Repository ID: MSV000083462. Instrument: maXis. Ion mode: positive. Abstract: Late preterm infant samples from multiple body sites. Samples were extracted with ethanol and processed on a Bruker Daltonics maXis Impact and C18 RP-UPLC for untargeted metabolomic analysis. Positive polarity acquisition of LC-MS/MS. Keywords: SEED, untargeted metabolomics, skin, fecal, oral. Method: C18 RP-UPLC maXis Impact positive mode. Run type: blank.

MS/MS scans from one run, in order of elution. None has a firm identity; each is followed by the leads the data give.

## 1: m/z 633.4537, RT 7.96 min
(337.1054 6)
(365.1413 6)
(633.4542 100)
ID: Likely formula C32H66O10 ([M+Na]+, ion C32H66NaO10+). This ion alone may not settle the call.
Annotated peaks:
633.4542 C32H66NaO10+ precursor
365.1413 C13H26NaO10+

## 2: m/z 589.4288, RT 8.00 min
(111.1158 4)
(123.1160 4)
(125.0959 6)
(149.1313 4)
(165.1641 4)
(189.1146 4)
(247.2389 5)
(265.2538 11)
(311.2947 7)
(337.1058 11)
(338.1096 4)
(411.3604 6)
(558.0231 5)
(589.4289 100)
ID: Ion formula probably C30H62NaO9+. This ion alone may not settle the call.
Annotated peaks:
589.4289 C30H62NaO9+ precursor
311.2947 C20H39O2+
189.1146 C9H17O4+
165.1641 C12H21+
125.0959 C8H13O+
111.1158 C8H15+

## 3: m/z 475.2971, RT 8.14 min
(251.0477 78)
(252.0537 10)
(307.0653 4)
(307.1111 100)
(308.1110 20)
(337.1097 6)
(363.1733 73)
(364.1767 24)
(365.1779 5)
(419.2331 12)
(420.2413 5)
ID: [M+H]+ of C28H43O4P; best candidate, uncertain: bis(2,4-ditert-butylphenyl) hydrogen phosphate, CC(C)(C)c1ccc(OP(=O)(O)Oc2ccc(C(C)(C)C)cc2C(C)(C)C)c(C(C)(C)C)c1. Likely class: Organic phosphoric acids and derivatives.
Annotated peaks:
419.2331 C24H36O4P+ (loss of C4H8)
363.1733 C20H28O4P+
307.1111 C16H20O4P+
Chance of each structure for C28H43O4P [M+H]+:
bis(2,4-ditert-butylphenyl) hydrogen phosphate, CC(C)(C)c1ccc(OP(=O)(O)Oc2ccc(C(C)(C)C)cc2C(C)(C)C)c(C(C)(C)C)c1: 0.57
not listed: 0.43

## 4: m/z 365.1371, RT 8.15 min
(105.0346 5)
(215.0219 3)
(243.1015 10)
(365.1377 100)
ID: Likely formula C20H22O5 ([M+Na]+, ion C20H22NaO5+). Likely class: Benzene and substituted derivatives. A better scan would help confirm this.
Annotated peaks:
365.1377 C20H22NaO5+ precursor
105.0346 C7H5O+
Chance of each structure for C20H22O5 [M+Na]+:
Di(propylene glycol) dibenzoate, CC(COCC(C)OC(=O)c1ccccc1)OC(=O)c1ccccc1: 0.18
2-(2-benzoyloxypropoxy)propyl benzoate, CC(COC(=O)c1ccccc1)OCC(C)OC(=O)c1ccccc1: 0.14
1-(1-benzoyloxypropoxy)propyl benzoate, CCC(OC(=O)c1ccccc1)OC(CC)OC(=O)c1ccccc1: 0.06
3-(3-benzoyloxypropoxy)propyl benzoate, O=C(OCCCOCCCOC(=O)c1ccccc1)c1ccccc1: 0.03
not listed: 0.59

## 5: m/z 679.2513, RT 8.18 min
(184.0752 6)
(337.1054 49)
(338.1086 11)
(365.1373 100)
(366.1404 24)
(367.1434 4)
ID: Tentative formulas, best first: C40H39O10+ (100% of fragment height).

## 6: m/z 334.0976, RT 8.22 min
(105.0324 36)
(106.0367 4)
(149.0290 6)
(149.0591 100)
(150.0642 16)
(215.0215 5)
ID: Unassigned.

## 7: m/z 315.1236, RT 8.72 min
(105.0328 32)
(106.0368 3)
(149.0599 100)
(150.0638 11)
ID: [M+H]+ of C18H18O5; probably Diethylene glycol dibenzoate, O=C(OCCOCCOC(=O)c1ccccc1)c1ccccc1 or a near isomer.
Annotated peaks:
149.0599 C9H9O2+
105.0328 C7H5O+
Chance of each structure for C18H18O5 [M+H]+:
Diethylene glycol dibenzoate, O=C(OCCOCCOC(=O)c1ccccc1)c1ccccc1: 0.42
not listed: 0.58

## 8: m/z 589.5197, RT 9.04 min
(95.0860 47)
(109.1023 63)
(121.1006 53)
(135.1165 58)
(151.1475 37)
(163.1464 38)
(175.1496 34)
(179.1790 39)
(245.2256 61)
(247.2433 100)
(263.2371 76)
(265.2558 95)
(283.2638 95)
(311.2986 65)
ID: Tentative formulas, best first: C38H69O4+ (88% of fragment height). If right, neutral C38H68O4, [M+H]+. If C38H69O4+: assigned ions: 311.2986 C20H39O2+, 283.2638 C18H35O2+, 265.2558 C18H33O+, 263.2371 C18H31O+, 247.2433 C18H31+, 245.2256 C18H29+, 179.1790 C13H23+, 175.1496 C13H19+, 151.1475 C11H19+, 135.1165 C10H15+, 121.1006 C9H13+, 109.1023 C8H13+, 95.0860 C7H11+.

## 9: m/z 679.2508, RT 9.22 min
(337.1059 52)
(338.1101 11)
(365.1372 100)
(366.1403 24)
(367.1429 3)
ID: Tentative formulas, best first: C29H43O18+ (100% of fragment height).

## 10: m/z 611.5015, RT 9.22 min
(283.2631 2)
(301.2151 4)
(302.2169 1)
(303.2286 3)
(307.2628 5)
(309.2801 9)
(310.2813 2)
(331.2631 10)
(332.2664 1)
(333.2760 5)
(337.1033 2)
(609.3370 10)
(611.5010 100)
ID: Ion formula probably C38H68NaO4+. This ion alone may not settle the call.
Annotated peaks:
611.5010 C38H68NaO4+ precursor
303.2286 C18H32NaO2+
283.2631 C18H35O2+

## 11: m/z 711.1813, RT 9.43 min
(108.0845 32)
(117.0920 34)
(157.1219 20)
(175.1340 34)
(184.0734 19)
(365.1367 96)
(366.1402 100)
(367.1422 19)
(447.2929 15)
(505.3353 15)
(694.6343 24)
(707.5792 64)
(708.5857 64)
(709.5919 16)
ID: No confident match or formula.

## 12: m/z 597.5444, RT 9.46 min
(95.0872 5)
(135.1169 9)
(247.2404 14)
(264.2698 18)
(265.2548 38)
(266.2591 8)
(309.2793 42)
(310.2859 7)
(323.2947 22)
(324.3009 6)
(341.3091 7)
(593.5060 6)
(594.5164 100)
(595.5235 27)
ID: Tentative formulas, best first: C37H73O5+ (81% of fragment height). If right, neutral C37H72O5, [M+H]+. If C37H73O5+: peaks explained: 341.3091 C21H41O3+, 323.2947 C21H39O2+, 309.2793 C20H37O2+, 265.2548 C18H33O+, 247.2404 C18H31+, 135.1169 C10H15+, 95.0872 C7H11+.

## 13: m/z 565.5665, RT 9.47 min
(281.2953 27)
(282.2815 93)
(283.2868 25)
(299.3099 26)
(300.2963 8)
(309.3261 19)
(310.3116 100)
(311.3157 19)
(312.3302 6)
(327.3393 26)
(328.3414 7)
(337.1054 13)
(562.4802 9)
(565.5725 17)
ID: [M+H]+ of C36H72N2O2; probably N-[2-(hexadecanoylamino)ethyl]octadecanamide, CCCCCCCCCCCCCCCCCC(=O)NCCNC(=O)CCCCCCCCCCCCCCC or a near isomer. Likely class: Fatty Acyls.
Annotated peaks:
565.5725 C36H73N2O2+ precursor
327.3393 C20H43N2O+
312.3302 C20H42NO+
310.3116 C20H40NO+
309.3261 C20H41N2+
282.2815 C18H36NO+
281.2953 C18H37N2+
Chance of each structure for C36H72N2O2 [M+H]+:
N-[2-(hexadecanoylamino)ethyl]octadecanamide, CCCCCCCCCCCCCCCCCC(=O)NCCNC(=O)CCCCCCCCCCCCCCC: 0.73
not listed: 0.27

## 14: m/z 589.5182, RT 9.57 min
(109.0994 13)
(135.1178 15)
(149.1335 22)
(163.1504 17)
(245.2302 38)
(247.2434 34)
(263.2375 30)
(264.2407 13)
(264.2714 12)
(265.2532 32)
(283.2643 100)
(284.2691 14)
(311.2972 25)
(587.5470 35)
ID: Small ions: 163.1504 C12H19+, 149.1335 C11H17+, 135.1178 C10H15+.

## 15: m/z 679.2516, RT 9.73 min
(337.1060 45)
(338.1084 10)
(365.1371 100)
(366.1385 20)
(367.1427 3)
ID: Tentative formulas, best first: C40H39O10+ (96% of fragment height).

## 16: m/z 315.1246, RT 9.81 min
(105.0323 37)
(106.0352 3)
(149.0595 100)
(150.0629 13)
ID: [M+H]+ of C18H18O5; probably Diethylene glycol dibenzoate, O=C(OCCOCCOC(=O)c1ccccc1)c1ccccc1 or a near isomer.
Annotated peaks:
149.0595 C9H9O2+
105.0323 C7H5O+
Chance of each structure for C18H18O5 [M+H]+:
Diethylene glycol dibenzoate, O=C(OCCOCCOC(=O)c1ccccc1)c1ccccc1: 0.45
not listed: 0.55

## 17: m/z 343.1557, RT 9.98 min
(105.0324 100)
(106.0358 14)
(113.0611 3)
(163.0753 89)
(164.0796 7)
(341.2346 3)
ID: [M+H]+ of C20H22O5; best candidate, uncertain: Di(propylene glycol) dibenzoate, CC(COCC(C)OC(=O)c1ccccc1)OC(=O)c1ccccc1. Likely class: Benzene and substituted derivatives.
Annotated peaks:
163.0753 C10H11O2+
105.0324 C7H5O+
Chance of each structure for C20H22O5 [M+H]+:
Di(propylene glycol) dibenzoate, CC(COCC(C)OC(=O)c1ccccc1)OC(=O)c1ccccc1: 0.61
2-(2-benzoyloxypropoxy)propyl benzoate, CC(COC(=O)c1ccccc1)OCC(C)OC(=O)c1ccccc1: 0.11
3-(3-benzoyloxypropoxy)propyl benzoate, O=C(OCCCOCCCOC(=O)c1ccccc1)c1ccccc1: 0.10
2-(1-benzoyloxypropan-2-yloxy)propyl benzoate, CC(COC(=O)c1ccccc1)OC(C)COC(=O)c1ccccc1: 0.09
not listed: 0.09

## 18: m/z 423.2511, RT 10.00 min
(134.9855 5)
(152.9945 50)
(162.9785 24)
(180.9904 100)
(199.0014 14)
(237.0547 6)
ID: Likely formula C20H39O7P ([M+H]+, ion C20H40O7P+). A better scan would help confirm this.
Annotated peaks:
237.0547 C8H14O6P+
180.9904 C4H6O6P+
162.9785 C4H4O5P+
152.9945 C3H6O5P+
134.9855 C3H4O4P+
Chance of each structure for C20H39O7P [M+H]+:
dibutyl 2-dibutoxyphosphorylbutanedioate, CCCCOC(=O)CC(C(=O)OCCCC)P(=O)(OCCCC)OCCCC: 0.30
(1,4-dioctoxy-1,4-dioxobutan-2-yl)phosphonic acid, CCCCCCCCOC(=O)CC(C(=O)OCCCCCCCC)P(=O)(O)O: 0.11
not listed: 0.59

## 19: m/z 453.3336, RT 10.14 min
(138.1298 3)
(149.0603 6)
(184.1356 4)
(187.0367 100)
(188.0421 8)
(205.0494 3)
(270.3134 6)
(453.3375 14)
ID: Ion formula probably C28H46NaO3+.
Annotated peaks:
453.3375 C28H46NaO3+ precursor
187.0367 C9H8NaO3+
149.0603 C9H9O2+
Chance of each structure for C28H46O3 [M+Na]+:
Cc1c(O)cc2c(c1C=O)OC(C)(CCCC(C)CCCC(C)CCCC(C)C)CC2: 0.11
Cc1cc(O)c(C=O)c2c1OC(C)(CCCC(C)CCCC(C)CCCC(C)C)CC2: 0.10
CC(=O)c1c(O)ccc2c1OC(C)(CCCC(C)CCCC(C)CCCC(C)C)CC2: 0.06
CC(=O)c1cc2c(cc1O)OC(C)(CCCC(C)CCCC(C)CCCC(C)C)CC2: 0.04
not listed: 0.69

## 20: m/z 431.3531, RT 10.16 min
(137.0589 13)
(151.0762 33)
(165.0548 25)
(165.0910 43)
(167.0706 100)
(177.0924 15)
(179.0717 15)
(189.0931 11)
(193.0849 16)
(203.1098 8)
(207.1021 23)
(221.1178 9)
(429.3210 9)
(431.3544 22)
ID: Likely formula C28H46O3 ([M+H]+, ion C28H47O3+).
Annotated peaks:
431.3544 C28H47O3+ precursor
221.1178 C13H17O3+
207.1021 C12H15O3+
193.0849 C11H13O3+
189.0931 C12H13O2+
179.0717 C10H11O3+
177.0924 C11H13O2+
167.0706 C9H11O3+
165.0910 C10H13O2+
165.0548 C9H9O3+
151.0762 C9H11O2+
137.0589 C8H9O2+
Chance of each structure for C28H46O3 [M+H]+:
CC1=C(C)C2=C(CCC(C)(CCCC(C)CCCC(C)CCCC(C)C)O2)C(=O)C1=O: 0.11
CC(=CCC1=C(O)C(C)=C(C)C(=O)C1=O)CCCC(C)CCCC(C)CCCC(C)C: 0.06
Cc1c(O)cc2c(c1C)OC(C)(CCCC(C)CCCC(C)CCCC(C)C)CC2=O: 0.05
Cc1c(O)cc2c(c1C=O)OC(C)(CCCC(C)CCCC(C)CCCC(C)C)CC2: 0.03
not listed: 0.75

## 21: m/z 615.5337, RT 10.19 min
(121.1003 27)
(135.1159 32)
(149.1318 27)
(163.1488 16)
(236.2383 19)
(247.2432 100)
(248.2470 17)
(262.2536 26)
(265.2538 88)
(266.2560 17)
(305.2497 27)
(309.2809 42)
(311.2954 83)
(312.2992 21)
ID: Tentatively ethyl 12-[(Z)-octadec-9-enoyl]oxyoctadecanoate, CCCCCCCCC=CCCCCCCCC(=O)OC(CCCCCC)CCCCCCCCCCC(=O)OCC or a related isomer (C38H72O4, [M+Na]+). Likely class: Fatty Acyls. This ion alone may not settle the call.
Annotated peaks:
311.2954 C20H39O2+
309.2809 C20H37O2+
305.2497 C20H33O2+
247.2432 C18H31+
163.1488 C12H19+

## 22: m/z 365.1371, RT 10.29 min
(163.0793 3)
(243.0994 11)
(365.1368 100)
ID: Ion formula probably C20H22NaO5+. A better scan would help confirm this.

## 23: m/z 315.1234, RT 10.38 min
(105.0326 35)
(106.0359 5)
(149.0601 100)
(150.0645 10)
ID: [M+H]+ of C18H18O5; probably Diethylene glycol dibenzoate, O=C(OCCOCCOC(=O)c1ccccc1)c1ccccc1 or a near isomer.
Annotated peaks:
149.0601 C9H9O2+
105.0326 C7H5O+
Chance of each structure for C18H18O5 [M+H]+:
Diethylene glycol dibenzoate, O=C(OCCOCCOC(=O)c1ccccc1)c1ccccc1: 0.42
not listed: 0.58

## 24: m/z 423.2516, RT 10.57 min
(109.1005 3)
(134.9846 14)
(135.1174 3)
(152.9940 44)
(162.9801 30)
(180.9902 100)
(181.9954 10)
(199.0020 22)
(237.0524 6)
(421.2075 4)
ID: [M+H]+ of C20H39O7P; best candidate, uncertain: dibutyl 2-dibutoxyphosphorylbutanedioate, CCCCOC(=O)CC(C(=O)OCCCC)P(=O)(OCCCC)OCCCC. A better scan would help confirm this.
Annotated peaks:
237.0524 C8H14O6P+
180.9902 C4H6O6P+
162.9801 C4H4O5P+
152.9940 C3H6O5P+
134.9846 C3H4O4P+
Chance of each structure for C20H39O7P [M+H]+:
dibutyl 2-dibutoxyphosphorylbutanedioate, CCCCOC(=O)CC(C(=O)OCCCC)P(=O)(OCCCC)OCCCC: 0.57
not listed: 0.43

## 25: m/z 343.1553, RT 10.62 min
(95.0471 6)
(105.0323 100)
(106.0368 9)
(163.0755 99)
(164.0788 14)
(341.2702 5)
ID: [M+H]+ of C20H22O5; best candidate, uncertain: Di(propylene glycol) dibenzoate, CC(COCC(C)OC(=O)c1ccccc1)OC(=O)c1ccccc1.
Annotated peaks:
163.0755 C10H11O2+
105.0323 C7H5O+
Chance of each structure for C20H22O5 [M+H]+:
Di(propylene glycol) dibenzoate, CC(COCC(C)OC(=O)c1ccccc1)OC(=O)c1ccccc1: 0.61
2-(2-benzoyloxypropoxy)propyl benzoate, CC(COC(=O)c1ccccc1)OCC(C)OC(=O)c1ccccc1: 0.11
3-(3-benzoyloxypropoxy)propyl benzoate, O=C(OCCCOCCCOC(=O)c1ccccc1)c1ccccc1: 0.10
2-(1-benzoyloxypropan-2-yloxy)propyl benzoate, CC(COC(=O)c1ccccc1)OC(C)COC(=O)c1ccccc1: 0.09
not listed: 0.09

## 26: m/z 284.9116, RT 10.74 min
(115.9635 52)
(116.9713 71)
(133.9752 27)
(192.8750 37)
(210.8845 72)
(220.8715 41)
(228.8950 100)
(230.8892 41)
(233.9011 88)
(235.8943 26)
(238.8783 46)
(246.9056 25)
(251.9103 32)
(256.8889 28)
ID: Likely inorganic or metal-containing ion.

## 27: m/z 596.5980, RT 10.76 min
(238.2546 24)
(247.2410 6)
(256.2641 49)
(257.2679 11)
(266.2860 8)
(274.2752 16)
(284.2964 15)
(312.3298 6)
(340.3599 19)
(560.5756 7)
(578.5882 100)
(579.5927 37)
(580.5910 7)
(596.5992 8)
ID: A weak lead: Cer 38:0;O2, C38H77NO3, [M+H]+.
Annotated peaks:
596.5992 C38H78NO3+ precursor
578.5882 C38H76NO2+ (loss of H2O)
560.5756 C38H74NO+ (loss of 2 H2O)
340.3599 C22H46NO+
312.3298 C20H42NO+
284.2964 C18H38NO+
274.2752 C16H36NO2+
266.2860 C18H36N+
256.2641 C16H34NO+
247.2410 C18H31+
238.2546 C16H32N+

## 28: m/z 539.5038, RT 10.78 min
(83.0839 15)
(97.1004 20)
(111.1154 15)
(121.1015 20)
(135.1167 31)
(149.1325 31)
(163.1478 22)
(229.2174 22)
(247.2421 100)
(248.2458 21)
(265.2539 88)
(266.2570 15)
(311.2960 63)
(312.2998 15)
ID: Ion formula probably C34H67O4+. Likely class: Fatty Acyls.
Annotated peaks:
311.2960 C20H39O2+
265.2539 C18H33O+
247.2421 C18H31+
229.2174 C14H29O2+
163.1478 C12H19+
149.1325 C11H17+
135.1167 C10H15+
121.1015 C9H13+
111.1154 C8H15+
97.1004 C7H13+
83.0839 C6H11+

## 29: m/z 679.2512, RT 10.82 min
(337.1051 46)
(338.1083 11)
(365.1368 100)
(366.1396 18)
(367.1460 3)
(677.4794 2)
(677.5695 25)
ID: Tentative formulas, best first: C40H39O10+ (79% of fragment height).
